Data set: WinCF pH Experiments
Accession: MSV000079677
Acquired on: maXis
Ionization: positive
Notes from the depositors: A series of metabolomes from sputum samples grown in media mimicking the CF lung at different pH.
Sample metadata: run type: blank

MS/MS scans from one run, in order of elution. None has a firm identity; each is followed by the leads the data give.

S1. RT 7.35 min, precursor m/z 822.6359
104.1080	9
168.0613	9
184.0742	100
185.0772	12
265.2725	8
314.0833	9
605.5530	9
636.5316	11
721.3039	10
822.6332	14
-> Probably PC O-40:5, C48H88NO7P, as [M+H]+. Confidence 0.88.
Fragment ions: 636.5316 = C35H75NO6P+ | 822.6332 = C48H89NO7P+ precursor

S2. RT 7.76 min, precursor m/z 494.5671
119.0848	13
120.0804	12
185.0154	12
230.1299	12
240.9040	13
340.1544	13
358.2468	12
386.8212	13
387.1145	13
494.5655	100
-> Tentative composition C34H72N+. This scan alone may not settle the call.

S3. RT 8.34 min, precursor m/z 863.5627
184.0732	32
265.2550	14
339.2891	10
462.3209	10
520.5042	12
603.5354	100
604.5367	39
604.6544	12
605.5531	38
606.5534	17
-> No annotation.

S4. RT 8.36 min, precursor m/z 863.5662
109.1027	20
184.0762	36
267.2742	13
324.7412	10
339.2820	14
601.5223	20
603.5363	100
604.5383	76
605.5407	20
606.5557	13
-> Not annotated.

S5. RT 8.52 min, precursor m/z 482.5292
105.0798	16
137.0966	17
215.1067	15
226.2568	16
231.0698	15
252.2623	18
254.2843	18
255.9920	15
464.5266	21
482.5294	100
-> Tentative composition C32H68NO+. This scan alone may not settle the call. Much of the strong signal is not assigned to this ion.

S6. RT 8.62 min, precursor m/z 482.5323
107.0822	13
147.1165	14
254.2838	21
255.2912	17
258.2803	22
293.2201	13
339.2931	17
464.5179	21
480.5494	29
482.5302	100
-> The ion is C32H68NO+. This scan alone may not settle the call.

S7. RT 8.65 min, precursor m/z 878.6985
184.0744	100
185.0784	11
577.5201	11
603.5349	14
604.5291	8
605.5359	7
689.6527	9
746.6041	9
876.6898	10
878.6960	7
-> C52H97NO7P+; most likely C52H96NO7P as [M+H]+. No structure assigned. Class: Glycerophospholipids. Confidence 0.74.
Fragment ions: 577.5201 = C37H69O4+ | 603.5349 = C39H71O4+ | 604.5291 = C38H70NO4+ | 689.6527 = C42H90O4P+ | 878.6960 = C52H97NO7P+ precursor

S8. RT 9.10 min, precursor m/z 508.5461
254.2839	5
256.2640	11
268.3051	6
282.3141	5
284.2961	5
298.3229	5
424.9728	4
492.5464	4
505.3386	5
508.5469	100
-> Tentative composition C34H70NO+. This scan alone may not settle the call.

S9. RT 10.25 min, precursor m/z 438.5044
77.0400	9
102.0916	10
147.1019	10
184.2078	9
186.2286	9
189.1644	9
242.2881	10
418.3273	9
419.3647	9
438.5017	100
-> Tentative composition C30H64N+. This scan alone may not settle the call.

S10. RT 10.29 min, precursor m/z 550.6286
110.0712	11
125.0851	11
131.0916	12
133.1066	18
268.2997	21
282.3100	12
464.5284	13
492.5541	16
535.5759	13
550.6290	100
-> Tentative composition C38H80N+.

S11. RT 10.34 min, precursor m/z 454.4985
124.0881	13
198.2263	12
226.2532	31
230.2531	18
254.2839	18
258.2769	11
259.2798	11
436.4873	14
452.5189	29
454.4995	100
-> Tentative composition C30H64NO+.

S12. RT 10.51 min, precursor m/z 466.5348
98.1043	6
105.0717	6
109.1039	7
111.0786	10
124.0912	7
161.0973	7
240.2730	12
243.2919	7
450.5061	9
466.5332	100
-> Tentative composition C32H68N+.

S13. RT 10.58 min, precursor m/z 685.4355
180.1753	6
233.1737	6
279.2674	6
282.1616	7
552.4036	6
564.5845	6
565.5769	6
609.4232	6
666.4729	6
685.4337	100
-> Tentative composition C42H63NaO4P+. Another ion of the same compound would help confirm this.

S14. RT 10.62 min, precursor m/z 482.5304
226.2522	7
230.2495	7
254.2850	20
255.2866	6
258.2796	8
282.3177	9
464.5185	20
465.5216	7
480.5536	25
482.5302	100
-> Tentative composition C32H68NO+. This spectrum alone may not be enough to confirm it.

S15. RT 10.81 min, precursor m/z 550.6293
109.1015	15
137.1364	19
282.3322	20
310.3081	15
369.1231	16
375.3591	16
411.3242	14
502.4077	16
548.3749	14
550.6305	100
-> Tentative composition C38H80N+. This scan alone may not settle the call. Much of the strong signal is not assigned to this ion.

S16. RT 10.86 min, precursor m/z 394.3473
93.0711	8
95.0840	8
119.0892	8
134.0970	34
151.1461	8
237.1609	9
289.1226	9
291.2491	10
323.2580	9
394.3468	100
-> The ion is C28H44N+. This scan alone may not settle the call.

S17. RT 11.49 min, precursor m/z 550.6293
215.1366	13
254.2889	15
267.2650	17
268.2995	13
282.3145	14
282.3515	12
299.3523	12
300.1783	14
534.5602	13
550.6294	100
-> Tentative composition C38H80N+. Much of the strong signal is not assigned to this ion.

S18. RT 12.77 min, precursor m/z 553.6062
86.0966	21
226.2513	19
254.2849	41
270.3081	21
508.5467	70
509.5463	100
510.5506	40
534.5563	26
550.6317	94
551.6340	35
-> Mass differences fit C2H7N to 508.5467. By mass alone: 86.0966 C5H12N+. Commonly read as 86.0966 (leucine or isoleucine immonium), though other structures fit.

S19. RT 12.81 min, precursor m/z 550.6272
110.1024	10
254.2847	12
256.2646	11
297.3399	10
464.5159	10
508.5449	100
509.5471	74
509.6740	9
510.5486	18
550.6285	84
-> Tentative composition C38H80N+. Much of the strong signal is not assigned to this ion.

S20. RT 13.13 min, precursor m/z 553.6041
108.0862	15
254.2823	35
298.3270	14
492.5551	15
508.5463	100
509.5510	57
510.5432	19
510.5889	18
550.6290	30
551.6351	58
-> Mass differences fit C2H7N to 508.5463.
